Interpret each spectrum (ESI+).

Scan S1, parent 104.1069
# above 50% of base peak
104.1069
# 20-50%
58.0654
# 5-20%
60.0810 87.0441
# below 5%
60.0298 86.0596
Tentatively Choline, C[N+](C)(C)CCO (C5H14NO, [M]+). Likely class: Organonitrogen compounds. The spectrum may be mixed. Retention time: 4.4 min. Collision energy 40.
Possible structures for C5H14NO [M]+ (probability): 58% Choline, C[N+](C)(C)CCO; 42% other
Peak formulas, by exact mass: 58.0654: C3H8N+ loss of C2H6O; 60.0810: C3H10N+ loss of C2H4O; 104.1069: C5H14NO+ (precursor)

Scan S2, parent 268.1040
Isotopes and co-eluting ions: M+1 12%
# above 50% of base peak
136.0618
Tentatively Adenosine, Nc1ncnc2c1ncn2C1OC(CO)C(O)C1O or a related isomer (C10H13N5O4, [M+H]+). Retention time: 4.4 min. Collision energy 40.
Possible structures for C10H13N5O4 [M+H]+ (probability): 36% Adenosine, Nc1ncnc2c1ncn2C1OC(CO)C(O)C1O; 5% 2-(hydroxymethyl)-5-(2-imino-1H-purin-9-yl)oxolane-3,4-diol, N=c1nc2c(c[nH]1)ncn2C1OC(CO)C(O)C1O; 59% other
Peak formulas, by exact mass: 136.0618: C5H6N5+

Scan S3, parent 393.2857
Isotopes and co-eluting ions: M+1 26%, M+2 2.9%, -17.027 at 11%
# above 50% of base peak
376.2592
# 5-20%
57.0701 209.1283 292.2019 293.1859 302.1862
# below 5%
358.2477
Tentatively CC(C)(C)C(=O)Nc1cc(NC(=O)C(C)(C)C)cc(NC(=O)C(C)(C)C)c1 (C21H33N3O3, [M+NH4]+). Likely class: Benzene and substituted derivatives. Retention time: 4.5 min. Collision energy 40.
Possible structures for C21H33N3O3 [M+NH4]+ (probability): 65% CC(C)(C)C(=O)Nc1cc(NC(=O)C(C)(C)C)cc(NC(=O)C(C)(C)C)c1; 5% N-[3,5-bis(2-methylbutanoylamino)phenyl]-2-methylbutanamide, CCC(C)C(=O)Nc1cc(NC(=O)C(C)CC)cc(NC(=O)C(C)CC)c1; 30% other
Peak formulas, by exact mass: 57.0701: C4H9+; 209.1283: C11H17N2O2+; 292.2019: C16H26N3O2+; 293.1859: C16H25N2O3+; 376.2592: C21H34N3O3+ loss of NH3

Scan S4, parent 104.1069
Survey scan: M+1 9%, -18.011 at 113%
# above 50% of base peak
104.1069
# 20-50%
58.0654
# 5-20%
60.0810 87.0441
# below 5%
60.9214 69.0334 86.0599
Tentatively Choline, C[N+](C)(C)CCO (C5H14NO, [M]+). Retention time: 4.6 min. Collision energy 40.
Possible structures for C5H14NO [M]+ (probability): 59% Choline, C[N+](C)(C)CCO; 41% other
Peak formulas, by exact mass: 58.0654: C3H8N+ loss of C2H6O; 60.0810: C3H10N+ loss of C2H4O; 104.1069: C5H14NO+ (precursor)

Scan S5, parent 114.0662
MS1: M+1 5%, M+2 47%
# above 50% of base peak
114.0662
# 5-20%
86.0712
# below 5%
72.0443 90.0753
C4H8N3O+; most likely C4H7N3O as [M+H]+. No structure assigned. Retention time: 4.6 min. Collision energy 40.
Possible structures for C4H7N3O [M+H]+ (probability): 30% Creatinine, CN1CC(=O)NC1=N; 70% other
Peak formulas, by exact mass: 72.0443: C3H6NO+ loss of CH2N2; 86.0712: C3H8N3+ loss of CO; 114.0662: C4H8N3O+ (precursor)

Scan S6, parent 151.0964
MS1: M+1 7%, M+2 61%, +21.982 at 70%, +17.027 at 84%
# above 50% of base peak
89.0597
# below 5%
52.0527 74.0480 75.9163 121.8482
C6H15O4+; most likely C6H14O4 as [M+H]+. No structure assigned. Retention time: 4.6 min. Collision energy 40.
Possible structures for C6H14O4 [M+H]+ (probability): 41% Triethylene glycol, OCCOCCOCCO; 59% other
Peak formulas, by exact mass: 89.0597: C4H9O2+ loss of C2H6O2

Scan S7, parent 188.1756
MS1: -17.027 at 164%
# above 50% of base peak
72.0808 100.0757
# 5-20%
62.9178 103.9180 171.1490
[M+H]+ of C9H21N3O; probably N1-Acetylspermidine, CC(=O)NCCCNCCCCN or a near isomer. Likely class: Carboximidic acids and derivatives. Retention time: 4.6 min. Collision energy 40.
Possible structures for C9H21N3O [M+H]+ (probability): 35% N1-Acetylspermidine, CC(=O)NCCCNCCCCN; 65% other
Peak formulas, by exact mass: 72.0808: C4H10N+; 100.0757: C5H10NO+ loss of C4H12N2; 171.1490: C9H19N2O+ loss of NH3

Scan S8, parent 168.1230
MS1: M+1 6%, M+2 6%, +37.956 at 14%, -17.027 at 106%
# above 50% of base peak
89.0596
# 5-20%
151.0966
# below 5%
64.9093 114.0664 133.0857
Likely Triethylene glycol, OCCOCCOCCO (C6H14O4, [M+NH4]+). Likely class: Organooxygen compounds. Retention time: 4.6 min. Collision energy 40.
Possible structures for C6H14O4 [M+NH4]+ (probability): 81% Triethylene glycol, OCCOCCOCCO; 19% other
Peak formulas, by exact mass: 89.0596: C4H9O2+ loss of C2H9NO2; 151.0966: C6H15O4+ loss of NH3

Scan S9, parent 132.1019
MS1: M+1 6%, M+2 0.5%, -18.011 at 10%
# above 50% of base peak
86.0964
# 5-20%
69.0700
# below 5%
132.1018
Tentatively Isoleucine, CCC(C)C(N)C(=O)O or a related isomer (C6H13NO2, [M+H]+). Likely class: Carboxylic acids and derivatives. Retention time: 4.7 min. Collision energy 40.
Possible structures for C6H13NO2 [M+H]+ (probability): 53% Isoleucine, CCC(C)C(N)C(=O)O; 9% Leucine, CC(C)CC(N)C(=O)O; 3% Norleucine, CCCCC(N)C(=O)O; 35% other
Peak formulas, by exact mass: 69.0700: C5H9+ loss of CH5NO2; 86.0964: C5H12N+ loss of CH2O2; 132.1018: C6H14NO2+ (precursor)

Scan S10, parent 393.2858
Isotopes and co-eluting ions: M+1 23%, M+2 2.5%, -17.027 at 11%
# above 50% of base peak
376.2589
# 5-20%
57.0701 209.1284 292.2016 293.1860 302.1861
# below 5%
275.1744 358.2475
Tentatively CC(C)(C)C(=O)Nc1cc(NC(=O)C(C)(C)C)cc(NC(=O)C(C)(C)C)c1 (C21H33N3O3, [M+NH4]+). Likely class: Benzene and substituted derivatives. Retention time: 4.8 min. Collision energy 40.
Possible structures for C21H33N3O3 [M+NH4]+ (probability): 65% CC(C)(C)C(=O)Nc1cc(NC(=O)C(C)(C)C)cc(NC(=O)C(C)(C)C)c1; 5% N-[3,5-bis(2-methylbutanoylamino)phenyl]-2-methylbutanamide, CCC(C)C(=O)Nc1cc(NC(=O)C(C)CC)cc(NC(=O)C(C)CC)c1; 30% other
Peak formulas, by exact mass: 57.0701: C4H9+; 209.1284: C11H17N2O2+; 292.2016: C16H26N3O2+; 293.1860: C16H25N2O3+; 376.2589: C21H34N3O3+ loss of NH3

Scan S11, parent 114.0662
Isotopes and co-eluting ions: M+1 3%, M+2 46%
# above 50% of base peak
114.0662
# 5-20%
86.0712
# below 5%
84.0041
Tentatively Creatinine, CN1CC(=O)NC1=N (C4H7N3O, [M+H]+). This scan alone may not settle the call. Retention time: 4.8 min. Collision energy 40.
Possible structures (probability): 50% Creatinine, CN1CC(=O)NC1=N as [M+H]+; 6% Creatine, CN(CC(=O)O)C(=N)N as [M+H-H2O]+; 44% other
Peak formulas, by exact mass: 86.0712: C3H8N3+ loss of CO; 114.0662: C4H8N3O+ (precursor)

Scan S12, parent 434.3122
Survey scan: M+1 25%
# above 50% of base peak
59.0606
Best ion formula, uncertain: C23H40N5O3+. Another ion of the same compound would help confirm this. Retention time: 4.8 min. Collision energy 40.
Peak formulas, by exact mass: 59.0606: C2H7N2+

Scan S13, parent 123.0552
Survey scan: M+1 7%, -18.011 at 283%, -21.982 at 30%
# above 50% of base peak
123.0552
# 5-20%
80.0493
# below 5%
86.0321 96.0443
C6H7N2O+; most likely C6H6N2O as [M+H]+. No structure assigned. Retention time: 4.9 min. Collision energy 40.
Possible structures for C6H6N2O [M+H]+ (probability): 21% Nicotinamide, NC(=O)c1cccnc1; 9% Isonicotinamide, NC(=O)c1ccncc1; 70% other
Peak formulas, by exact mass: 80.0493: C5H6N+ loss of HNCO; 96.0443: C5H6NO+ loss of HCN; 123.0552: C6H7N2O+ (precursor)

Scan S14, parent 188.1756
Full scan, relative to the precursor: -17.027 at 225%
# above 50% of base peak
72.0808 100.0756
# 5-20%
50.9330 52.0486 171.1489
[M+H]+ of C9H21N3O; probably N1-Acetylspermidine, CC(=O)NCCCNCCCCN or a near isomer. Likely class: Carboximidic acids and derivatives. Retention time: 4.9 min. Collision energy 40.
Possible structures for C9H21N3O [M+H]+ (probability): 35% N1-Acetylspermidine, CC(=O)NCCCNCCCCN; 65% other
Peak formulas, by exact mass: 72.0808: C4H10N+; 100.0756: C5H10NO+ loss of C4H12N2; 171.1489: C9H19N2O+ loss of NH3

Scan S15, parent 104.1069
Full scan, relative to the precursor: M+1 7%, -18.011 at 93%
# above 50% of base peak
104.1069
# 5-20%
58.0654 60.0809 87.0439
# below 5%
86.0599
Tentatively Choline, C[N+](C)(C)CCO or a related isomer (C5H14NO, [M]+). Likely class: Organonitrogen compounds. Retention time: 5.0 min. Collision energy 40.
Possible structures for C5H14NO [M]+ (probability): 44% Choline, C[N+](C)(C)CCO; 56% other
Peak formulas, by exact mass: 58.0654: C3H8N+ loss of C2H6O; 60.0809: C3H10N+ loss of C2H4O; 104.1069: C5H14NO+ (precursor)

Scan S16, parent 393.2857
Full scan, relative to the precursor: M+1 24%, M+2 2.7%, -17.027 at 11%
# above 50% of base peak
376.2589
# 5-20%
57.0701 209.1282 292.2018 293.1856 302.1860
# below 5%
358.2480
Tentatively CC(C)(C)C(=O)Nc1cc(NC(=O)C(C)(C)C)cc(NC(=O)C(C)(C)C)c1 (C21H33N3O3, [M+NH4]+). Likely class: Benzene and substituted derivatives. Retention time: 5.0 min. Collision energy 40.
Possible structures for C21H33N3O3 [M+NH4]+ (probability): 65% CC(C)(C)C(=O)Nc1cc(NC(=O)C(C)(C)C)cc(NC(=O)C(C)(C)C)c1; 5% N-[3,5-bis(2-methylbutanoylamino)phenyl]-2-methylbutanamide, CCC(C)C(=O)Nc1cc(NC(=O)C(C)CC)cc(NC(=O)C(C)CC)c1; 30% other
Peak formulas, by exact mass: 57.0701: C4H9+; 209.1282: C11H17N2O2+; 292.2018: C16H26N3O2+; 293.1856: C16H25N2O3+; 376.2589: C21H34N3O3+ loss of NH3

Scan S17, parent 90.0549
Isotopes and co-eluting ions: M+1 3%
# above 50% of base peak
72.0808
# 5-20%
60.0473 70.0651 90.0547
Best ion formula, uncertain: C3H8NO2+. Much of the strong signal is not assigned to this ion. Retention time: 5.0 min. Collision energy 40.

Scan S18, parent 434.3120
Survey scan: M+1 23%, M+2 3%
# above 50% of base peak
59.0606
Best ion formula, uncertain: C23H40N5O3+. Another ion of the same compound would help confirm this. Retention time: 5.1 min. Collision energy 40.
Peak formulas, by exact mass: 59.0606: C2H7N2+

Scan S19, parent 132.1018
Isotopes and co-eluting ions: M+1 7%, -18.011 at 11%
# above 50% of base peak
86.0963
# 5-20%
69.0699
Tentatively Isoleucine, CCC(C)C(N)C(=O)O or a related isomer (C6H13NO2, [M+H]+). Retention time: 5.1 min. Collision energy 40.
Possible structures for C6H13NO2 [M+H]+ (probability): 53% Isoleucine, CCC(C)C(N)C(=O)O; 9% Leucine, CC(C)CC(N)C(=O)O; 3% Norleucine, CCCCC(N)C(=O)O; 35% other
Peak formulas, by exact mass: 69.0699: C5H9+ loss of CH5NO2; 86.0963: C5H12N+ loss of CH2O2

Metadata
Organism or sample type: Homo sapiens
Mass spectrometer: Thermo Q Exactive Plus Orbitrap
Run details: material: peripheral blood myeloid cells; clinical group: glioblastoma; treatment: PBMC; chromatography: HILIC; Water''s Xbridge amide (100 x 3mm, 3.5 um)
Study: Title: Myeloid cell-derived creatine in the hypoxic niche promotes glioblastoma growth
